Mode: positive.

{"title": 1, "selected_ion_mz": 728.5854, "charge": "1+", "peakList": {"57.0702": [0.16, "C4H9+"],"71.0867": 0.13,"83.0857": [0.08, "C6H11+"],"85.1017": [0.09, "C6H13+"],"89.0598": 0.22,"101.0977": 0.08,"127.1481": [0.07, "C9H19+"],"145.1196": 0.08,"206.1457": 0.07,"728.5891": [1.00, "precursor"]}}
Result: Ion C38H82NO11+, likely [M+NH4]+ of C38H78O11; structure open. Confidence 0.74. It comes off at 15.7 min.
Possible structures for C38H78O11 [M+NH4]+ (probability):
  CCCCCCCCCCCCCCCCCCOCCOCCOCCOCCOCCOCCOCCOCCOCCOCCO 38%
  CCCCCCCCCCCCOCC(C)OCC(C)OCC(C)OCC(C)OCC(C)OCC(C)OCCOCCOCCOCCO 5%
  CCCCCCCCCCCCCOCC(C)OCC(C)OCC(C)OCC(C)OCC(C)OCCOCCOCCOCCOCCO 3%
  none of these 54%

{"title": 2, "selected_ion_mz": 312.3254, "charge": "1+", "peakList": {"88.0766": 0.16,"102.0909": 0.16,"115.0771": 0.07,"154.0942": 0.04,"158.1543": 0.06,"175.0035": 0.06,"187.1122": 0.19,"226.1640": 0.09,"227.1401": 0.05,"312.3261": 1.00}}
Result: Tentative composition C20H42NO+. It comes off at 15.7 min.

{"title": 3, "selected_ion_mz": 463.3389, "charge": "1+", "peakList": {"57.0699": [0.02, "C4H9+"],"71.0863": [0.01, "C5H11+"],"236.1590": 0.01,"351.2156": [0.06, "C18H32NaO5+"],"353.2268": 0.01,"424.1921": 0.01,"447.3753": 0.01,"463.3397": [1.00, "precursor"]}}
Result: Tentative composition C26H48NaO5+. Confidence 0.65. It comes off at 15.7 min.

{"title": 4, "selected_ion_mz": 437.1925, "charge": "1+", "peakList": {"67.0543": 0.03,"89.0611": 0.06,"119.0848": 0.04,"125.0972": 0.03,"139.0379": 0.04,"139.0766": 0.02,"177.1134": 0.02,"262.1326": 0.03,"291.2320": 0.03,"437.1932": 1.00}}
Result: Tentative composition C24H30NaO6+. This scan alone may not settle the call. It comes off at 15.7 min.

{"title": 5, "selected_ion_mz": 460.2685, "charge": "1+", "peakList": {"55.0187": [0.10, "C3H3O+"],"57.0335": [0.09, "C3H5O+"],"85.0290": [0.13, "C4H5O2+"],"91.0539": [0.42, "C7H7+"],"99.0439": [0.12, "C5H7O2+"],"105.0715": 0.09,"107.0855": [0.25, "C8H11+"],"108.0884": 0.13,"119.0855": [1.00, "C9H11+"],"143.0825": 0.10}}
Result: Tentative composition C26H38NO6+. This scan alone may not settle the call. Confidence 0.78. It comes off at 15.7 min.

{"title": 6, "selected_ion_mz": 684.5607, "charge": "1+", "peakList": {"55.0538": [0.12, "C4H7+"],"57.0699": [0.62, "C4H9+"],"71.0852": [0.18, "C5H11+"],"73.0641": [0.11, "C4H9O+"],"83.0854": [0.10, "C6H11+"],"85.1009": [0.36, "C6H13+"],"89.0592": 1.00,"90.0621": 0.09,"133.0847": 0.11,"145.1221": [0.07, "C8H17O2+"]}}
Result: Tentatively CCCCCCCCCCCCCCCCCCOCCOCCOCCOCCOCCOCCOCCOCCOCCO or a related isomer (C36H74O10, [M+NH4]+). Confidence 0.59. It comes off at 15.8 min.
Possible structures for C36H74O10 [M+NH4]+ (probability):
  CCCCCCCCCCCCCCCCCCOCCOCCOCCOCCOCCOCCOCCOCCOCCO 59%
  none of these 41%

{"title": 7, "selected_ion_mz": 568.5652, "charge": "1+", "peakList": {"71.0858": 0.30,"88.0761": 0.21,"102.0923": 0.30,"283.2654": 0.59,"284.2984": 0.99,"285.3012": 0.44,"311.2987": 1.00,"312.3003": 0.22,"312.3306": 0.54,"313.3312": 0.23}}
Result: Tentative composition C36H74NO3+. This scan alone may not settle the call. It comes off at 15.9 min.

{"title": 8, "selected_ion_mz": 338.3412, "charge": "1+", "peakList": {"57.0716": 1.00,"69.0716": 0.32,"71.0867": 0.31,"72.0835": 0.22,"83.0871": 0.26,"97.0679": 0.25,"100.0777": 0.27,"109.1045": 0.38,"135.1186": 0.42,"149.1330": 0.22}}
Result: Composition C22H44NO+; not identified further. Much of the strong signal is not assigned to this ion. It comes off at 16.0 min.

{"title": 9, "selected_ion_mz": 640.5342, "charge": "1+", "peakList": {"85.0992": 0.21,"89.0591": 1.00,"133.0844": 0.66,"161.1161": 0.20,"177.1115": 0.60,"283.2610": 0.23,"341.3415": [0.23, "C22H45O2+"],"385.3647": 0.48,"623.5105": [0.31, "C34H71O9+ loss of NH3"],"640.5329": [0.61, "precursor"]}}
Result: Ion C34H74NO9+, likely [M+NH4]+ of C34H70O9; structure open. Class: Organooxygen compounds. Confidence 0.74. It comes off at 16.0 min.
Possible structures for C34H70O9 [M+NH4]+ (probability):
  CCCCCCCCCCCCCCCCCCOCCOCCOCCOCCOCCOCCOCCOCCO 38%
  CCCCCCCCCCOCCOCCOCCOCCOCCOCCOCCOCCOCCCCCCCC 7%
  CCCCCCCCCCCCOCCOCCOCCOCCOCCOCCOCCOCCOCCCCCC 7%
  none of these 48%

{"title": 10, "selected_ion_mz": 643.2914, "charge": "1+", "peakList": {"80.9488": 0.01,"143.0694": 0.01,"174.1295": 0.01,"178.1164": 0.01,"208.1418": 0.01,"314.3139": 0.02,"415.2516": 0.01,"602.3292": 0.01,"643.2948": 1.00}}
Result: Composition C33H50NaO7P2+; not identified further. Another ion of the same compound would help confirm this. It comes off at 16.1 min.

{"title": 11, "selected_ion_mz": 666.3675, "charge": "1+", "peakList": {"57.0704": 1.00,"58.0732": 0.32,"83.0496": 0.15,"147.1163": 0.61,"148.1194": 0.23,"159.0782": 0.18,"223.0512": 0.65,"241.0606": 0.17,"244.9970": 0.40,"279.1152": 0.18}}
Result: By mass alone: 83.0496 C5H7O+, 57.0704 C4H9+. It comes off at 16.1 min.

{"title": 12, "selected_ion_mz": 621.3093, "charge": "1+", "peakList": {"159.0812": [0.19, "C11H11O+"],"223.0544": 0.26,"271.2057": [1.00, "C19H27O+"],"279.1141": [0.22, "C15H20O3P+"],"335.1787": 0.51,"453.1222": [0.26, "C21H27O7P2+"],"509.1876": [0.80, "C25H35O7P2+"],"510.1865": 0.58,"565.2483": [0.80, "C29H43O7P2+ loss of C4H8"],"621.3119": [0.94, "precursor"]}}
Result: Ion C33H51O7P2+, likely [M+H]+ of C33H50O7P2; structure open. This scan alone may not settle the call. Confidence 0.86. It comes off at 16.1 min.
Possible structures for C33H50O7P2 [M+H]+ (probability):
  CC(C)(C)c1ccc(OP2OCC3(CO2)COP(=O)(Oc2ccc(C(C)(C)C)cc2C(C)(C)C)OC3)c(C(C)(C)C)c1 10%
  CC(C)(C)c1ccc(OP2(=O)CC3(CO2)COP(=O)(Oc2ccc(C(C)(C)C)cc2C(C)(C)C)OC3)c(C(C)(C)C)c1 (in silico) 3%
  none of these 87%

{"title": 13, "selected_ion_mz": 596.5086, "charge": "1+", "peakList": {"57.0693": [0.25, "C4H9+"],"71.0853": [0.30, "C5H11+"],"73.0644": [0.21, "C4H9O+"],"85.1010": [0.21, "C6H13+"],"89.0593": 0.81,"133.0860": 0.35,"145.1221": [0.43, "C8H17O2+"],"177.1111": 0.35,"285.2811": 0.21,"596.5103": [1.00, "precursor"]}}
Result: Ion C32H70NO8+, likely [M+NH4]+ of C32H66O8; structure open. Class: Organooxygen compounds. Confidence 0.74. It comes off at 16.1 min.
Possible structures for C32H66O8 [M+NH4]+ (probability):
  CCCCCCCCCCCCCCCCCCOCCOCCOCCOCCOCCOCCOCCO 38%
  CCCCCCCCCCOCCOCCOCCOCCOCCOCCOCCOCCCCCCCC 13%
  CCCCCCCCCCCCCOCCOCCOCCOCCOCCOCCOCCOCCCCC 3%
  none of these 46%

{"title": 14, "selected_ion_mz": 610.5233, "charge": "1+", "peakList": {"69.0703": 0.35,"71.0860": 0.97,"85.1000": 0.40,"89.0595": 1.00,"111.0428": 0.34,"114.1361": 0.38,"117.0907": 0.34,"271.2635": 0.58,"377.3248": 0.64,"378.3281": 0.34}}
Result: Tentative composition C33H72NO8+. It comes off at 16.3 min.

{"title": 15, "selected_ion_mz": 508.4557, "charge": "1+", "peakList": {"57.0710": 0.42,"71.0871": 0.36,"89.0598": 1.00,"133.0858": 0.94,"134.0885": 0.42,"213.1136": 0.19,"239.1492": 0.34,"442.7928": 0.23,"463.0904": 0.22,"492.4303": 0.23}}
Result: Ion C28H62NO6+, likely [M+NH4]+ of C28H58O6; structure open. It comes off at 16.3 min.

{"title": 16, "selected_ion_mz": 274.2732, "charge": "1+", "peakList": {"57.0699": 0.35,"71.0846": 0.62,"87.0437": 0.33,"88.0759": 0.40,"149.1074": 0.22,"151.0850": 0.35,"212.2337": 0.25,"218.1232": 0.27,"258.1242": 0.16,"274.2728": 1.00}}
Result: Composition C16H36NO2+; not identified further. It comes off at 16.3 min.

{"title": 17, "selected_ion_mz": 552.4824, "charge": "1+", "peakList": {"57.0708": [0.56, "C4H9+"],"73.0652": [0.17, "C4H9O+"],"83.0859": [0.19, "C6H11+"],"89.0603": 1.00,"101.0964": [0.40, "C6H13O+"],"133.0871": 0.46,"145.1240": 0.54,"189.1496": [0.32, "C10H21O3+"],"285.2815": 0.34,"552.4885": [0.40, "precursor"]}}
Result: Tentatively CCCCCCCCCCCCCCCCCCOCCOCCOCCOCCOCCOCCO or a related isomer (C30H62O7, [M+NH4]+). This scan alone may not settle the call. Confidence 0.66. It comes off at 16.3 min.
Possible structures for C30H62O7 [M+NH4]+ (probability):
  CCCCCCCCCCCCCCCCCCOCCOCCOCCOCCOCCOCCO 66%
  none of these 34%

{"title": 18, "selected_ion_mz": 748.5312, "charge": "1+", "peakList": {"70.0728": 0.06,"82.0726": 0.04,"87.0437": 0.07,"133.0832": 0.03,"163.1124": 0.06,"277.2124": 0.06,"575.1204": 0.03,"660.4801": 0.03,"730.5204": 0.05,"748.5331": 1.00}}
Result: Tentative composition C41H75NNaO9+. Another ion of the same compound would help confirm this. It comes off at 16.4 min.

{"title": 19, "selected_ion_mz": 419.3148, "charge": "1+", "peakList": {"57.0700": [0.60, "C4H9+"],"71.0856": [1.00, "C5H11+"],"85.1010": [0.36, "C6H13+"],"89.0597": 0.56,"133.0841": 0.13,"149.0220": 0.54,"151.0969": [0.27, "C6H15O4+"],"171.1358": 0.12,"191.0252": 0.17,"377.2601": 0.12}}
Result: Ion C26H43O4+, likely [M+H]+ of C26H42O4; structure open. Class: Benzene and substituted derivatives. Confidence 0.90. It comes off at 16.4 min.
Possible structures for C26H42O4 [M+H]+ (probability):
  Maxacalcitol, C=C1C(=CC=C2CCCC3(C)C2CCC3C(C)OCCC(C)(C)O)CC(O)CC1O 24%
  Diisononyl phthalate, CC(C)CCCCCCOC(=O)c1ccccc1C(=O)OCCCCCCC(C)C 12%
  Bis(3,5,5-trimethylhexyl) phthalate, CC(CCOC(=O)c1ccccc1C(=O)OCCC(C)CC(C)(C)C)CC(C)(C)C 4%
  none of these 60%

{"title": 20, "selected_ion_mz": 460.2685, "charge": "1+", "peakList": {"73.0270": 0.04,"91.0552": 0.04,"103.0399": 0.04,"119.0848": [1.00, "C9H11+"],"120.0882": 0.12,"126.1353": 0.04,"135.0797": [0.37, "C9H11O+"],"281.1399": [0.05, "C15H21O5+"],"338.3034": 0.03,"415.2110": [0.07, "C24H31O6+ loss of C2H7N"]}}
Result: Composition C26H38NO6+; not identified further. This scan alone may not settle the call. Confidence 0.91. It comes off at 16.4 min.

{"title": 21, "selected_ion_mz": 566.4973, "charge": "1+", "peakList": {"57.0707": [1.00, "C4H9+"],"83.0854": [0.38, "C6H11+"],"85.1007": [0.32, "C6H13+"],"89.0606": 0.76,"125.1330": [0.45, "C9H17+"],"195.1235": [0.36, "C8H19O5+"],"283.8878": 0.38,"299.2930": 0.33,"333.3016": [0.40, "C19H41O4+"],"406.3596": 0.66}}
Result: Tentative composition C31H68NO7+. This scan alone may not settle the call. Confidence 0.72. It comes off at 16.5 min.

{"title": 22, "selected_ion_mz": 647.4952, "charge": "1+", "peakList": {"266.1703": 0.27,"270.2043": [0.12, "C13H29NNaO3+"],"311.2930": 1.00,"312.2975": 0.16,"335.1940": [0.77, "C16H28N2NaO4+"],"336.1945": 0.19,"376.2846": [0.08, "C23H38NO3+"],"382.3291": [0.38, "C21H45NNaO3+"],"383.3346": 0.06,"647.4935": [0.43, "precursor"]}}
Result: Ion C36H68N2NaO6+, likely [M+Na]+ of C36H68N2O6; structure open. Confidence 0.78. It comes off at 16.6 min.

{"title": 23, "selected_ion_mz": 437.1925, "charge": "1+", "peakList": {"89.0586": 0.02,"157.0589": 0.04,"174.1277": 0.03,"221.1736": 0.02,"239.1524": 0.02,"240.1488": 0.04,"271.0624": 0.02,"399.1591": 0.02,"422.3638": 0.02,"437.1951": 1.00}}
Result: Tentative composition C24H30NaO6+. This scan alone may not settle the call. It comes off at 16.8 min.

{"title": 24, "selected_ion_mz": 437.1925, "charge": "1+", "peakList": {"184.4031": 0.32,"199.1111": [1.00, "C14H15O+"],"212.1451": 0.15}}
Result: Tentative composition C24H30NaO6+. This scan alone may not settle the call. Confidence 0.70. It comes off at 16.9 min.

{"title": 25, "selected_ion_mz": 460.2685, "charge": "1+", "peakList": {"57.0715": 0.06,"71.0854": [0.06, "C5H11+"],"89.0595": 0.11,"119.0858": [1.00, "C9H11+"],"120.0884": 0.12,"129.0546": [0.11, "C6H9O3+"],"133.0654": [0.08, "C9H9O+"],"135.0809": [0.38, "C9H11O+"],"136.0836": 0.14,"147.0666": 0.11}}
Result: Tentative composition C26H38NO6+. This scan alone may not settle the call. Confidence 0.70. It comes off at 16.9 min.

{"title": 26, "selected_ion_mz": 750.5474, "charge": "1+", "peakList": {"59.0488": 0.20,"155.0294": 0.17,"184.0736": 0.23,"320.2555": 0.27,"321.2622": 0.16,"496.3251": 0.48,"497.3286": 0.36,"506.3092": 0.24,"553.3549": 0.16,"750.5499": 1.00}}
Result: By mass alone: 59.0488 C3H7O+. It comes off at 16.9 min.

{"title": 27, "selected_ion_mz": 596.5966, "charge": "1+", "peakList": {"55.0535": [0.15, "C4H7+"],"57.0698": [1.00, "C4H9+"],"69.0694": [0.20, "C5H9+"],"70.0650": [0.46, "C4H8N+"],"71.0854": [0.34, "C5H11+"],"85.1004": [0.22, "C6H13+"],"88.0748": 0.66,"102.0900": 0.53,"283.2595": 0.29,"340.3520": 0.25}}
Result: Tentative composition C38H78NO3+. This scan alone may not settle the call. Confidence 0.74. It comes off at 17.0 min.
Possible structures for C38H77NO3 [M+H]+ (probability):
  pentatriacontan-18-yl N-(2-hydroxyethyl)carbamate, CCCCCCCCCCCCCCCCCC(CCCCCCCCCCCCCCCCC)OC(=O)NCCO 7%
  2-[2-hydroxyethyl(octadecyl)amino]ethyl hexadecanoate, CCCCCCCCCCCCCCCCCCN(CCO)CCOC(=O)CCCCCCCCCCCCCCC 3%
  none of these 90%

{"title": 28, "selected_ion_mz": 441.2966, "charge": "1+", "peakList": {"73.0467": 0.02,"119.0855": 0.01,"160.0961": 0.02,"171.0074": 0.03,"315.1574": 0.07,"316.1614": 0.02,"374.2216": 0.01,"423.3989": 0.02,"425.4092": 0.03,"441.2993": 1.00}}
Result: Ion C26H42NaO4+, likely [M+Na]+ of C26H42O4; structure open. It comes off at 17.0 min.

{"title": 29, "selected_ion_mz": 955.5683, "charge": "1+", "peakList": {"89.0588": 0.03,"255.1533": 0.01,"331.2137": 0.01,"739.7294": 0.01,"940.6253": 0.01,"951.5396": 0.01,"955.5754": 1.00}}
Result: Tentative composition C56H84KO10+. Another ion of the same compound would help confirm this. It comes off at 17.2 min.

{"title": 30, "selected_ion_mz": 934.6385, "charge": "1+", "peakList": {"415.1772": [0.88, "C23H27O7+"],"471.2377": [1.00, "C27H35O7+"],"472.2469": 0.36,"527.3030": 0.95,"528.3014": 0.23,"563.2273": 0.49,"581.2415": [0.38, "C32H37O10+"],"582.2439": 0.20,"620.3015": [0.31, "C36H44O9+•"],"732.4185": 0.25}}
Result: Tentative composition C56H88NO10+. This scan alone may not settle the call. Confidence 0.78. It comes off at 17.2 min.

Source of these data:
Source: Tolypocladium inflatum
Acquired on: 6545 Q-TOF LC/MS
Preparation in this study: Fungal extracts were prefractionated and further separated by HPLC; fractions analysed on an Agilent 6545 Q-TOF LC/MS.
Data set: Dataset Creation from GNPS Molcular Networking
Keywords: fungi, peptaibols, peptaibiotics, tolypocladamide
